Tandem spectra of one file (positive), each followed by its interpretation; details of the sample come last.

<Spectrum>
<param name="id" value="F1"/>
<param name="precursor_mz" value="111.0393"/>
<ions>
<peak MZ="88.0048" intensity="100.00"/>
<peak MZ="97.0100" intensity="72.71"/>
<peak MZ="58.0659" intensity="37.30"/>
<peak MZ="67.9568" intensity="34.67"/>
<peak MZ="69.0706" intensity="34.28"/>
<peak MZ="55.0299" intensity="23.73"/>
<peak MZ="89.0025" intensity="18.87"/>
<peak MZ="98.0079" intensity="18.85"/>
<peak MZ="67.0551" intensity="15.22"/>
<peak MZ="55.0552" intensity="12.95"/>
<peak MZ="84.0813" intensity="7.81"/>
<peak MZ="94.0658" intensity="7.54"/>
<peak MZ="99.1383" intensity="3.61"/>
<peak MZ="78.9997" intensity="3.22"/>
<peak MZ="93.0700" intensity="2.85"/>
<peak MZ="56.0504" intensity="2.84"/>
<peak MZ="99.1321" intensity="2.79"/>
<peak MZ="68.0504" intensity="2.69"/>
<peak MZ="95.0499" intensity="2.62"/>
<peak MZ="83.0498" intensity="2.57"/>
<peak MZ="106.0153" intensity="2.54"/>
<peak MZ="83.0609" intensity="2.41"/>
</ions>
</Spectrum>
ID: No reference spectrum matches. No confident formula. The spectrum may be mixed. Observed at 5.9 min. CE 40.

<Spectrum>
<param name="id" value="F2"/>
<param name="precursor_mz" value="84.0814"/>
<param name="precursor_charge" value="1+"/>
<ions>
<peak MZ="84.0813" intensity="100.00" ann="precursor"/>
<peak MZ="67.0551" intensity="35.23" ann="C5H7+ (loss of NH3)"/>
<peak MZ="56.0504" intensity="15.14" ann="C3H6N+ (loss of C2H4)"/>
<peak MZ="69.0581" intensity="7.50"/>
<peak MZ="57.0707" intensity="3.52" ann="C4H9+ (loss of HCN)"/>
<peak MZ="82.0660" intensity="2.02"/>
<peak MZ="65.0392" intensity="1.77"/>
<peak MZ="68.0502" intensity="0.90"/>
<peak MZ="55.0550" intensity="0.77"/>
</ions>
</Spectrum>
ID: Likely formula C5H9N ([M+H]+, ion C5H10N+). (p = 0.83). Observed at 5.9 min. CE 40.

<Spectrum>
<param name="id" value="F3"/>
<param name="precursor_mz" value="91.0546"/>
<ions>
<peak MZ="91.0549" intensity="100.00" ann="precursor"/>
<peak MZ="65.0393" intensity="20.07" ann="C5H5+ (loss of C2H2)"/>
<peak MZ="70.7918" intensity="1.35"/>
</ions>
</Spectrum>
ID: Tentative composition C7H7+. A better scan would help confirm this. (p = 0.89) The spectrum may be mixed. Observed at 6.0 min. CE 40.

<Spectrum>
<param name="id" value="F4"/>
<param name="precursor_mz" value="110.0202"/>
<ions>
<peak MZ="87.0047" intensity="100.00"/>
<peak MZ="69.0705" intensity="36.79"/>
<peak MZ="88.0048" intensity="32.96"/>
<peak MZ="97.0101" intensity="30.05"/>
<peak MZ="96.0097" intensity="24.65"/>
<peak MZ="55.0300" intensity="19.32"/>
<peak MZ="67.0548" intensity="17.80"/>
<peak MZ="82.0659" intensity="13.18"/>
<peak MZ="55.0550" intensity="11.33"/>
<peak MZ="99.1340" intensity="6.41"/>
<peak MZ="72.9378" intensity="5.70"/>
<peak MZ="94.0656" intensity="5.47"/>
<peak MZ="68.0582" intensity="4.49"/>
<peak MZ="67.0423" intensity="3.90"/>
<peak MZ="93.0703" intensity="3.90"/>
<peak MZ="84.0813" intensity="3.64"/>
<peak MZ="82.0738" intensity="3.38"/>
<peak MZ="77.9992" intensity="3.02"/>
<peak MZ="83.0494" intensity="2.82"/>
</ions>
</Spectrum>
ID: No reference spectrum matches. No confident formula. Observed at 6.0 min. CE 40.

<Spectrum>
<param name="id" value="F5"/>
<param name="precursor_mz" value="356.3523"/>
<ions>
<peak MZ="81.0705" intensity="100.00" ann="C6H9+"/>
<peak MZ="95.0860" intensity="95.75" ann="C7H11+"/>
<peak MZ="107.0859" intensity="77.88" ann="C8H11+"/>
<peak MZ="93.0704" intensity="73.58" ann="C7H9+"/>
<peak MZ="109.1013" intensity="71.48" ann="C8H13+"/>
<peak MZ="119.0859" intensity="65.43" ann="C9H11+"/>
<peak MZ="135.1168" intensity="61.43" ann="C10H15+"/>
<peak MZ="105.0700" intensity="58.11" ann="C8H9+"/>
<peak MZ="133.1014" intensity="57.03" ann="C10H13+"/>
<peak MZ="121.1015" intensity="56.35" ann="C9H13+"/>
<peak MZ="67.0549" intensity="54.59" ann="C5H7+"/>
<peak MZ="147.1169" intensity="53.56" ann="C11H15+"/>
<peak MZ="161.1324" intensity="44.34" ann="C12H17+ (loss of C10H29NO2)"/>
<peak MZ="149.1325" intensity="42.41" ann="C11H17+"/>
<peak MZ="215.1797" intensity="35.69"/>
<peak MZ="79.0547" intensity="30.49" ann="C6H7+"/>
<peak MZ="247.1696" intensity="28.47"/>
<peak MZ="159.1168" intensity="26.05"/>
<peak MZ="221.1535" intensity="24.94"/>
<peak MZ="175.1480" intensity="24.67" ann="C13H19+ (loss of C9H27NO2)"/>
<peak MZ="55.0550" intensity="24.58" ann="C4H7+"/>
<peak MZ="145.1013" intensity="24.41"/>
</ions>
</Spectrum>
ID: Tentative composition C22H46NO2+. (p = 0.52). Observed at 6.1 min. CE 40.

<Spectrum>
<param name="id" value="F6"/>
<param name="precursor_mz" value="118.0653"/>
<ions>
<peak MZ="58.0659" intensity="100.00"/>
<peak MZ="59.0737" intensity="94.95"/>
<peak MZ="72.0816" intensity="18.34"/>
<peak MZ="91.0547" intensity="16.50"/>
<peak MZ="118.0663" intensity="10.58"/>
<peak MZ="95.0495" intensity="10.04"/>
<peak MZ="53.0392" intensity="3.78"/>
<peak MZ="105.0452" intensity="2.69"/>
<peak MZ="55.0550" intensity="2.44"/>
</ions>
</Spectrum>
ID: Composition C8H8N+; not identified further. The spectrum may be mixed. Observed at 6.1 min. CE 40.

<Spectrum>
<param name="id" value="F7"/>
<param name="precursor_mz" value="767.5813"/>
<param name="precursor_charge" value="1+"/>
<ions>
<peak MZ="357.2797" intensity="100.00" ann="C24H37O2+"/>
<peak MZ="81.0705" intensity="20.58" ann="C6H9+"/>
<peak MZ="95.0861" intensity="18.69" ann="C7H11+"/>
<peak MZ="107.0860" intensity="16.58" ann="C8H11+"/>
<peak MZ="135.1168" intensity="14.55" ann="C10H15+"/>
<peak MZ="93.0704" intensity="13.20" ann="C7H9+"/>
<peak MZ="109.1013" intensity="12.88" ann="C8H13+"/>
<peak MZ="121.1015" intensity="12.72" ann="C9H13+"/>
<peak MZ="339.2683" intensity="12.63" ann="C24H35O+"/>
<peak MZ="147.1168" intensity="12.00" ann="C11H15+"/>
<peak MZ="119.0859" intensity="11.57" ann="C9H11+"/>
<peak MZ="133.1013" intensity="11.49" ann="C10H13+"/>
<peak MZ="161.1324" intensity="10.68" ann="C12H17+"/>
<peak MZ="105.0703" intensity="10.56" ann="C8H9+"/>
<peak MZ="215.1796" intensity="9.70" ann="C16H23+"/>
<peak MZ="149.1325" intensity="9.70" ann="C11H17+"/>
<peak MZ="358.2816" intensity="8.45"/>
<peak MZ="67.0549" intensity="8.06" ann="C5H7+"/>
<peak MZ="175.1480" intensity="7.50" ann="C13H19+"/>
<peak MZ="195.1381" intensity="6.41" ann="C12H19O2+"/>
<peak MZ="79.0548" intensity="5.84" ann="C6H7+"/>
<peak MZ="247.1693" intensity="5.80" ann="C16H23O2+"/>
</ions>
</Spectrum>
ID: Tentatively CC(CCC(=O)OC1CCC2(C)C(CCC3C2CC(O)C2(C)C(C(C)CCC(=O)O)CCC32)C1)C1CCC2C3CCC4CC(O)CCC4(C)C3CC(O)C12C or a related isomer (C48H78O7, [M+H]+). (p = 0.51). Observed at 6.1 min. CE 40.

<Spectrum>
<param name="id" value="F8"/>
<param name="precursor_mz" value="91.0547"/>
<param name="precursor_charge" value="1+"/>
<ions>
<peak MZ="91.0549" intensity="100.00" ann="precursor"/>
<peak MZ="65.0393" intensity="16.17" ann="C5H5+ (loss of C2H2)"/>
<peak MZ="69.3250" intensity="2.99"/>
<peak MZ="73.0848" intensity="1.14"/>
</ions>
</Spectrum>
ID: Tentative composition C7H7+. (p = 0.77). Observed at 6.1 min. CE 40.

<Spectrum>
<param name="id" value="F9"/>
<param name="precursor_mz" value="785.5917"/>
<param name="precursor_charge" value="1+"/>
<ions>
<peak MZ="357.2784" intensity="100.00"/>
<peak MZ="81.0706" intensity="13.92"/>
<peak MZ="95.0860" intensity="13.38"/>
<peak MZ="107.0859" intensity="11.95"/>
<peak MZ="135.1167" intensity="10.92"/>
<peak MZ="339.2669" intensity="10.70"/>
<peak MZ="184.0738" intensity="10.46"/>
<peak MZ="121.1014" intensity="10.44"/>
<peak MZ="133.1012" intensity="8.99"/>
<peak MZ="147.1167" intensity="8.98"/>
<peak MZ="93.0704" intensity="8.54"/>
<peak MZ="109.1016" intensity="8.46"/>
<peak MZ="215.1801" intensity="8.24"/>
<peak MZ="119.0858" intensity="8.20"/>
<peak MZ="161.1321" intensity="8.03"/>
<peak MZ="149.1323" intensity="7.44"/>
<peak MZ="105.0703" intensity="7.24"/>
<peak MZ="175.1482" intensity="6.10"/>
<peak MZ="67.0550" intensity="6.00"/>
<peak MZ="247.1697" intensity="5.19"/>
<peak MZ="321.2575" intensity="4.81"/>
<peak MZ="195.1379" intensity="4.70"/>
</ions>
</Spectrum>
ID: Composition C48H81O8+; not identified further. Observed at 6.1 min. CE 40.

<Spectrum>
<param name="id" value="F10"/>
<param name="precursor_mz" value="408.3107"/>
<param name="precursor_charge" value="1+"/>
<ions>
<peak MZ="355.2630" intensity="100.00" ann="C24H35O2+ (loss of 2 H2O + NH3)"/>
<peak MZ="373.2725" intensity="44.53"/>
<peak MZ="337.2523" intensity="37.52" ann="C24H33O+ (loss of H9NO3)"/>
<peak MZ="213.1638" intensity="10.75" ann="C16H21+ (loss of C8H21NO4)"/>
<peak MZ="408.3116" intensity="10.60" ann="precursor"/>
<peak MZ="107.0859" intensity="9.78" ann="C8H11+"/>
<peak MZ="159.1167" intensity="9.20" ann="C12H15+"/>
<peak MZ="133.1014" intensity="8.87" ann="C10H13+"/>
<peak MZ="119.0859" intensity="8.73" ann="C9H11+"/>
<peak MZ="319.2415" intensity="8.39"/>
<peak MZ="145.1012" intensity="8.30" ann="C11H13+"/>
<peak MZ="95.0860" intensity="7.76" ann="C7H11+"/>
<peak MZ="93.0704" intensity="7.50" ann="C7H9+"/>
<peak MZ="121.1015" intensity="7.46" ann="C9H13+"/>
<peak MZ="356.2659" intensity="7.20"/>
<peak MZ="81.0706" intensity="7.03" ann="C6H9+"/>
<peak MZ="147.1169" intensity="6.89" ann="C11H15+"/>
<peak MZ="105.0703" intensity="6.86" ann="C8H9+"/>
<peak MZ="161.1323" intensity="5.88" ann="C12H17+"/>
<peak MZ="171.1167" intensity="5.52" ann="C13H15+"/>
<peak MZ="109.1017" intensity="5.12" ann="C8H13+"/>
<peak MZ="135.1167" intensity="5.09" ann="C10H15+"/>
</ions>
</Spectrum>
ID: Tentatively 7alpha-hydroxy-3-oxo-5beta-cholan-24-oate, CC(CCC(=O)O)C1CCC2C3C(O)CC4CC(=O)CCC4(C)C3CCC12C or a related isomer (C24H38O4, [M+NH4]+). (p = 0.68). Observed at 6.1 min. CE 40.
Structure candidates for C24H38O4 [M+NH4]+, most likely first: Apocholic acid, CC(CCC(=O)O)C1CCC2=C3CCC4CC(O)CCC4(C)C3CC(O)C21C, p=30% | 7alpha-hydroxy-3-oxo-5beta-cholan-24-oate, CC(CCC(=O)O)C1CCC2C3C(O)CC4CC(=O)CCC4(C)C3CCC12C, p=12% | other, p=58%

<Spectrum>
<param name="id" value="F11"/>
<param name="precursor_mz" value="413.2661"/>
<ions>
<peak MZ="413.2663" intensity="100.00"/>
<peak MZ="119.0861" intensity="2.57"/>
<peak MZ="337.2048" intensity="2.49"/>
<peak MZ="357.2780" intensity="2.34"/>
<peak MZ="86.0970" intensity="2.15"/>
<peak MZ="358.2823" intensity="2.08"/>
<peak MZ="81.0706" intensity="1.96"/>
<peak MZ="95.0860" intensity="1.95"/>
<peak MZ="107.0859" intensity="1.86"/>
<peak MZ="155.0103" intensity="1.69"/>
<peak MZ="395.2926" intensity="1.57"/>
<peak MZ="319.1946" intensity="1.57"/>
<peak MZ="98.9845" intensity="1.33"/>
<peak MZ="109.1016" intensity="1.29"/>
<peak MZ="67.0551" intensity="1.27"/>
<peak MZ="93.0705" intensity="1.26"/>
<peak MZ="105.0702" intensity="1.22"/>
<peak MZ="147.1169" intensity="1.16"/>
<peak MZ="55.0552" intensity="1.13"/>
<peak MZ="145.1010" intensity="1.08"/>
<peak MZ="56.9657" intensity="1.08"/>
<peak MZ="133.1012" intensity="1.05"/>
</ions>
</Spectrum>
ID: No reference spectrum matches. No confident formula. Low-mass fragments fit 147.1169 C11H15+, 145.1010 C11H13+, 133.1012 C10H13+, 119.0861 C9H11+, 109.1016 C8H13+, 107.0859 C8H11+, 105.0702 C8H9+, 95.0860 C7H11+, 93.0705 C7H9+, 86.0970 C5H12N+, 81.0706 C6H9+, 67.0551 C5H7+, 55.0552 C4H7+. Possible markers: 86.0970 (leucine or isoleucine immonium). Observed at 6.1 min. CE 40.

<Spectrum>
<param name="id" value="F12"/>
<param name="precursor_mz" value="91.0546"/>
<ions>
<peak MZ="91.0549" intensity="100.00" ann="precursor"/>
<peak MZ="65.0393" intensity="17.91" ann="C5H5+ (loss of C2H2)"/>
<peak MZ="68.5491" intensity="6.24"/>
<peak MZ="68.5531" intensity="3.10"/>
<peak MZ="72.0814" intensity="0.87"/>
</ions>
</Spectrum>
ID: Tentative composition C7H7+. A better scan would help confirm this. (p = 0.89) The spectrum may be mixed. Observed at 6.2 min. CE 40.

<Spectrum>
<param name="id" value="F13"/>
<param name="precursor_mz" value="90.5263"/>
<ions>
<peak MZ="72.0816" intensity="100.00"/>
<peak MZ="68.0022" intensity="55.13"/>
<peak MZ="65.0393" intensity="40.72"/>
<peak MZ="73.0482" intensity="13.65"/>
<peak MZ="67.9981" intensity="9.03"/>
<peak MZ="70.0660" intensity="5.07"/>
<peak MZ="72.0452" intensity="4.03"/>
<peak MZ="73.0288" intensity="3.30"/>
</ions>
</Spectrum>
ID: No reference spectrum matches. No confident formula. Observed at 6.2 min. CE 40.

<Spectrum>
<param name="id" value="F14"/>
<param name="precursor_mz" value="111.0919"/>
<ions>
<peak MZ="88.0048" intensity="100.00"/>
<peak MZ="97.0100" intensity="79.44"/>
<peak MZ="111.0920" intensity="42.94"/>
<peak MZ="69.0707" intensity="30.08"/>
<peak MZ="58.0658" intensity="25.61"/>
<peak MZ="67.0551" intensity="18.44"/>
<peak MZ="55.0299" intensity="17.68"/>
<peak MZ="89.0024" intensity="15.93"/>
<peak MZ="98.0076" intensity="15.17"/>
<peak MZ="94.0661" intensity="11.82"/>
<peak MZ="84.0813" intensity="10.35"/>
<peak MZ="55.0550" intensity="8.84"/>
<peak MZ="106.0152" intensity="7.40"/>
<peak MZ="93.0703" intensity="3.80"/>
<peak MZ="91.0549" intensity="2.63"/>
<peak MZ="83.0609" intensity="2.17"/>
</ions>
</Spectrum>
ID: Tentative composition C6H11N2+. Much of the strong signal is not assigned to this ion. The spectrum may be mixed. Observed at 6.3 min. CE 40.

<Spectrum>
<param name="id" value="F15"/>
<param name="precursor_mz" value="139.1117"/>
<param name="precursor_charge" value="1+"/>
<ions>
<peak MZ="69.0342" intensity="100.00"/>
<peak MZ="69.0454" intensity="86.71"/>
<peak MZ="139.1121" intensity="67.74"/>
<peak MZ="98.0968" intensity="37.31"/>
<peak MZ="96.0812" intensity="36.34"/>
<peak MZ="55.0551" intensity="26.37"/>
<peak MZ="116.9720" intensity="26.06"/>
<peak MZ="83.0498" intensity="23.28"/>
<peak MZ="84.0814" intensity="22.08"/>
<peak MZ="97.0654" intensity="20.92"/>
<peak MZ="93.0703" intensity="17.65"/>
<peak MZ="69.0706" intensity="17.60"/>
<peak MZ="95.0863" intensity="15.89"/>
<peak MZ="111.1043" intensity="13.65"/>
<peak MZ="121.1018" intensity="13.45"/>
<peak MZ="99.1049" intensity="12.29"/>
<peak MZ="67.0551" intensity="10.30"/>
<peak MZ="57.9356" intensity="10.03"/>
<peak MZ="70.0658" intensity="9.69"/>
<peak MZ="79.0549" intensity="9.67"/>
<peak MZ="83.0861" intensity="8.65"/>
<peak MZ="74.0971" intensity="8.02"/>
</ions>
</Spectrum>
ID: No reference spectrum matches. No confident formula. Low-mass fragments fit 121.1018 C9H13+, 98.0968 C6H12N+, 97.0654 C6H9O+, 96.0812 C6H10N+, 95.0863 C7H11+, 93.0703 C7H9+, 84.0814 C5H10N+, 83.0861 C6H11+, 83.0498 C5H7O+, 79.0549 C6H7+, 70.0658 C4H8N+, 69.0706 C5H9+, 69.0454 C3H5N2+, 69.0342 C4H5O+, 67.0551 C5H7+, 55.0551 C4H7+. Possible markers: 84.0814 (lysine or pipecolate immonium). The spectrum may be mixed. Observed at 6.3 min. CE 40.

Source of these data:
Organism: Mus musculus
Mass spectrometer: ABI Sciex 5600 TripleTOF
Preparation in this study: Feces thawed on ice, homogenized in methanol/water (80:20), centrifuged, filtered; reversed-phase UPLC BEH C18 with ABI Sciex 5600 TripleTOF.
Material: Feces
Treatment: ovariectomy plus saline injection
Sample: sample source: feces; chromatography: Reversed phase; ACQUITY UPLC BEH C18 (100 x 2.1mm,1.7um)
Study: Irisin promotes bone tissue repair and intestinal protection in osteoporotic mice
